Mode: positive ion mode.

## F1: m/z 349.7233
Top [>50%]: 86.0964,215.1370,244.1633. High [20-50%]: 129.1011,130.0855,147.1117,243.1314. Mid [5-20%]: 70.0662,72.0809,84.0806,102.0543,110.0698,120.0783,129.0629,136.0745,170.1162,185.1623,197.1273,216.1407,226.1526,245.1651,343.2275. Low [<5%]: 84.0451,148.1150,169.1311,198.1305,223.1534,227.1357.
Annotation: Fragments with one fitting formula: 102.0543 C4H8NO2+, 86.0964 C5H12N+, 84.0806 C5H10N+, 72.0809 C4H10N+. Often a marker: 86.0964 (leucine or isoleucine immonium), 84.0806 (lysine or pipecolate immonium); isomers are possible. RT = 3.5 min

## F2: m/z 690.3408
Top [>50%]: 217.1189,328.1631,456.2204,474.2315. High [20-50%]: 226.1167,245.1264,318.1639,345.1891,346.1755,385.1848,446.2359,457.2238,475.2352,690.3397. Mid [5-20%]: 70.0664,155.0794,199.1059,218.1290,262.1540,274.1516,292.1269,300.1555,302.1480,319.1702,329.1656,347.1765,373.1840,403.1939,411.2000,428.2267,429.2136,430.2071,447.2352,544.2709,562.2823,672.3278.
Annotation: Unknown. RT = 3.5 min

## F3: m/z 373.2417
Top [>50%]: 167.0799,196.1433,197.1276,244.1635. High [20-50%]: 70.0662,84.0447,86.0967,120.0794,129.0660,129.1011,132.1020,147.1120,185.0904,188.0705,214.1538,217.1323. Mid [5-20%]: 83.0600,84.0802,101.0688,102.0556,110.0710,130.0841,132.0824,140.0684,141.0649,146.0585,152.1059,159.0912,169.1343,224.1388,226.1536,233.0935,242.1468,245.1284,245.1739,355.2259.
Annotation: Fragments with one fitting formula: 159.0912 C10H11N2+, 147.1120 C6H15N2O2+, 132.1020 C6H14NO2+, 129.0660 C5H9N2O2+, 110.0710 C5H8N3+, 86.0967 C5H12N+, 84.0802 C5H10N+, 84.0447 C4H6NO+, 83.0600 C4H7N2+. Often a marker: 159.0912 (tryptophan immonium), 110.0710 (histidine immonium), 86.0967 (leucine or isoleucine immonium); isomers are possible. RT = 3.5 min

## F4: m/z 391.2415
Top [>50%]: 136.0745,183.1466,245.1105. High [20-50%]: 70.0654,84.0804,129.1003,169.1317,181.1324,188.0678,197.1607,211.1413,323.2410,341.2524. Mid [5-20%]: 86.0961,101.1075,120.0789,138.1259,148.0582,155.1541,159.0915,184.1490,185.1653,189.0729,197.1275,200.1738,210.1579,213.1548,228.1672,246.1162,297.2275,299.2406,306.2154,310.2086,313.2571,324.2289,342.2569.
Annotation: Fragments with one fitting formula: 159.0915 C10H11N2+, 155.1541 C9H19N2+, 101.1075 C5H13N2+, 86.0961 C5H12N+, 84.0804 C5H10N+, 70.0654 C4H8N+. Often a marker: 159.0915 (tryptophan immonium), 84.0804 (lysine or pipecolate immonium), 70.0654 (proline immonium); isomers are possible. RT = 3.5 min

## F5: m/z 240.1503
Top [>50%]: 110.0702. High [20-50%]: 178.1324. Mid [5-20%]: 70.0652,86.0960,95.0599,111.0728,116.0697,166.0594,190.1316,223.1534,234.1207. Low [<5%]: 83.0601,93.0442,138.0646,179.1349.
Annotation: Fragments with one fitting formula: 95.0599 C5H7N2+, 86.0960 C5H12N+, 70.0652 C4H8N+. RT = 3.5 min

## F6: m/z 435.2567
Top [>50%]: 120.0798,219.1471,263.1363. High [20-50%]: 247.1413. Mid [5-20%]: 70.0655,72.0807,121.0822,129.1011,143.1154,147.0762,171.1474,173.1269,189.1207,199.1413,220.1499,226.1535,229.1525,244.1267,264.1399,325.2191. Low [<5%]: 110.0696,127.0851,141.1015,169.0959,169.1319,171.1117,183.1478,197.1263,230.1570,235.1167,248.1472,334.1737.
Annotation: Fragments with one fitting formula: 147.0762 C5H11N2O3+, 72.0807 C4H10N+, 70.0655 C4H8N+. RT = 3.5 min

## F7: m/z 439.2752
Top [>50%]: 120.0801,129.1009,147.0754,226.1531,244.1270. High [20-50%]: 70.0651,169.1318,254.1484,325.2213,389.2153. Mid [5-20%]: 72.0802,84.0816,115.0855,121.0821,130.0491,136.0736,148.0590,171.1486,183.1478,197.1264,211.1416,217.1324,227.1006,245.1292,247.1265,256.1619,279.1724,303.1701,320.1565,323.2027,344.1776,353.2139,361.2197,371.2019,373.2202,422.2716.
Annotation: Fragments with one fitting formula: 171.1486 C9H19N2O+, 130.0491 C5H8NO3+, 120.0801 C8H10N+, 72.0802 C4H10N+, 70.0651 C4H8N+. Often a marker: 120.0801 (phenylalanine immonium), 70.0651 (proline immonium); isomers are possible. RT = 3.6 min

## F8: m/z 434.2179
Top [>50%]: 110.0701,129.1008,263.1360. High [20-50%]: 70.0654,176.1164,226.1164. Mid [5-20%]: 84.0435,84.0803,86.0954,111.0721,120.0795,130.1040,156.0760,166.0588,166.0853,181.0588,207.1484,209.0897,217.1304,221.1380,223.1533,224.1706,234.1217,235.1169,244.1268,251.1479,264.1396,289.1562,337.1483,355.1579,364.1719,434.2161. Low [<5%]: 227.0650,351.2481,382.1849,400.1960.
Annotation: Fragments with one fitting formula: 156.0760 C6H10N3O2+, 84.0803 C5H10N+, 70.0654 C4H8N+. Often a marker: 84.0803 (lysine or pipecolate immonium), 70.0654 (proline immonium); isomers are possible. RT = 3.6 min

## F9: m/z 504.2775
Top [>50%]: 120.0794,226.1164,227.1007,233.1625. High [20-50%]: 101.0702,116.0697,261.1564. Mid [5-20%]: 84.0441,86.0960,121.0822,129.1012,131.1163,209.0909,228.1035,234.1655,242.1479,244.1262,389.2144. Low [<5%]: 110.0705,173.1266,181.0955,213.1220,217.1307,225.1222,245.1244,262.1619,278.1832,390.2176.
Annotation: Fragments with one fitting formula: 101.0702 C4H9N2O+, 86.0960 C5H12N+, 84.0441 C4H6NO+. Often a marker: 86.0960 (leucine or isoleucine immonium), 84.0441 (glutamate or glutamine fragment); isomers are possible. RT = 3.6 min

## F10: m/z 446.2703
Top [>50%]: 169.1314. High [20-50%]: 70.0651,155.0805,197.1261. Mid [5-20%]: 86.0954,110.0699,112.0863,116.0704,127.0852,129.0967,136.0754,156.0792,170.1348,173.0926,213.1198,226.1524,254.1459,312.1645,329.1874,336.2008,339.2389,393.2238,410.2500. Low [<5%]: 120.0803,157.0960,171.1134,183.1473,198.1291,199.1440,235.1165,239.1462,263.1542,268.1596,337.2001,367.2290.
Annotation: Fragments with one fitting formula: 136.0754 C8H10NO+, 116.0704 C5H10NO2+, 112.0863 C5H10N3+, 70.0651 C4H8N+. Often a marker: 70.0651 (proline immonium); isomers are possible. RT = 3.6 min

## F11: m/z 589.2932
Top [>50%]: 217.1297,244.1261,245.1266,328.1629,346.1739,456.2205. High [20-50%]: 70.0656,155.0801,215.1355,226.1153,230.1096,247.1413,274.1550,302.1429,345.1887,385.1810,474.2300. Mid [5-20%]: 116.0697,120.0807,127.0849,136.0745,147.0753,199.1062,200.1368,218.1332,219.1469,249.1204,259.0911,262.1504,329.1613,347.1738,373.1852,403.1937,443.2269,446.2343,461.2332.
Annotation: Fragments with one fitting formula: 120.0807 C8H10N+, 70.0656 C4H8N+. Often a marker: 120.0807 (phenylalanine immonium), 70.0656 (proline immonium); isomers are possible. RT = 3.6 min

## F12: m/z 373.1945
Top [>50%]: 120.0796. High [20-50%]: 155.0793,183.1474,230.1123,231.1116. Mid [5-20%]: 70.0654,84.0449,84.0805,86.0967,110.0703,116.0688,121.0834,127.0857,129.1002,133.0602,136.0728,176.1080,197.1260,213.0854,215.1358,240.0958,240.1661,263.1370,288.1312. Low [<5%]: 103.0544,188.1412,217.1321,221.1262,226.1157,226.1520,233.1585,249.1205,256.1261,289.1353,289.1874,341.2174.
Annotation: Fragments with one fitting formula: 86.0967 C5H12N+, 84.0805 C5H10N+, 70.0654 C4H8N+. Often a marker: 70.0654 (proline immonium); isomers are possible. RT = 3.6 min

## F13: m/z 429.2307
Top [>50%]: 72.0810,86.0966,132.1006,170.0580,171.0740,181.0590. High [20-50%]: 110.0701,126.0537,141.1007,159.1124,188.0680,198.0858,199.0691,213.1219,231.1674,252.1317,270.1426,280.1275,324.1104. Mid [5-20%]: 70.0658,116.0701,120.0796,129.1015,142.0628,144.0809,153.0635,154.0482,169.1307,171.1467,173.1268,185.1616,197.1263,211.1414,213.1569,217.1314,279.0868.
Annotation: Fragments with one fitting formula: 159.1124 C7H15N2O2+, 144.0809 C10H10N+, 116.0701 C5H10NO2+, 86.0966 C5H12N+, 72.0810 C4H10N+. Often a marker: 86.0966 (leucine or isoleucine immonium); isomers are possible. RT = 3.6 min

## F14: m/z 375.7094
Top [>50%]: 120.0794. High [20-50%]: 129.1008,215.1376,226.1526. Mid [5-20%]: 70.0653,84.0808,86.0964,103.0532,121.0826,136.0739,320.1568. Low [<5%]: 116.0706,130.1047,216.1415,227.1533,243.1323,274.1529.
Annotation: Fragments with one fitting formula: 86.0964 C5H12N+, 84.0808 C5H10N+, 70.0653 C4H8N+. RT = 3.7 min

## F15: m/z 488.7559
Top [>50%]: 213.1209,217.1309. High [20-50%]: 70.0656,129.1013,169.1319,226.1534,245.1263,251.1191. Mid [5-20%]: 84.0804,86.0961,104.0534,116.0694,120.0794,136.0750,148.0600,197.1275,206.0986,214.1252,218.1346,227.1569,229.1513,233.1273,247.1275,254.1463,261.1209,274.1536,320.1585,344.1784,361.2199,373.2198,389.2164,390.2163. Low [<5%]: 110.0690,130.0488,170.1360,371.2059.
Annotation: Fragments with one fitting formula: 148.0600 C5H10NO4+, 136.0750 C8H10NO+, 86.0961 C5H12N+, 84.0804 C5H10N+, 70.0656 C4H8N+. Often a marker: 70.0656 (proline immonium); isomers are possible. RT = 3.7 min

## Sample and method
Source given for the study: food fermentation metagenome
Acquired on: maXis
Preparation in this study: Standard ethanol extraction; C18 reversed-phase UHPLC on a Bruker maXis Impact, positive polarity LC-MS/MS.
Material: natural cheese
Extract: ethanol
Method: C18 RP-UHPLC, positive, maXis Impact
Food category: Cheese_goat_semi_hard_or_soft
Dataset: GFOP - Food - Plate7 cheese
Repository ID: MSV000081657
